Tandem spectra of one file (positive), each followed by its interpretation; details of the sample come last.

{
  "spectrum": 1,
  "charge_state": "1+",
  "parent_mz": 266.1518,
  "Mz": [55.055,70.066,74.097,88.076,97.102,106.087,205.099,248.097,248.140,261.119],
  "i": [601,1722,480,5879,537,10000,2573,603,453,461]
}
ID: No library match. Formula candidates: C11H25NO4P+ 0.36. By mass alone: 106.087 C4H12NO2+, 97.102 C7H13+, 88.076 C4H10NO+, 70.066 C4H8N+. Observed at 5.5 min.

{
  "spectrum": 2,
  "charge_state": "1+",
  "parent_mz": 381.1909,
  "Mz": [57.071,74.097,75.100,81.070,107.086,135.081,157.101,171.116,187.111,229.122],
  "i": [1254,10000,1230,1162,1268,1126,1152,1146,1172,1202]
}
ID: C20H29O7+; most likely C20H28O7 as [M+H]+. No structure assigned. Observed at 6.1 min.

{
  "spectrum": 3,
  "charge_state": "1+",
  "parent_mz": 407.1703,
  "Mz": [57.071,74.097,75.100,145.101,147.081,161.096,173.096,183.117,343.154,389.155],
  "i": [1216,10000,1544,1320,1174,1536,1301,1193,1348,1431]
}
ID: C21H27O8+; most likely C21H26O8 as [M+H]+. No structure assigned. Observed at 6.2 min.

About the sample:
Source given for the study: environmental samples
MS platform: Q Exactive HF
Preparation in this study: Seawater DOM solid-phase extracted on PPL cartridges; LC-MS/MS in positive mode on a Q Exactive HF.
Method: LC-MS/MS positive mode, Q Exactive HF
Setting: ocean cast 12
Extract: PPL solid-phase extraction
Material: seawater dissolved organic matter
Project: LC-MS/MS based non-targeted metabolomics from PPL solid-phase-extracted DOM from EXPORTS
Keywords: DOM, LC-MS/MS
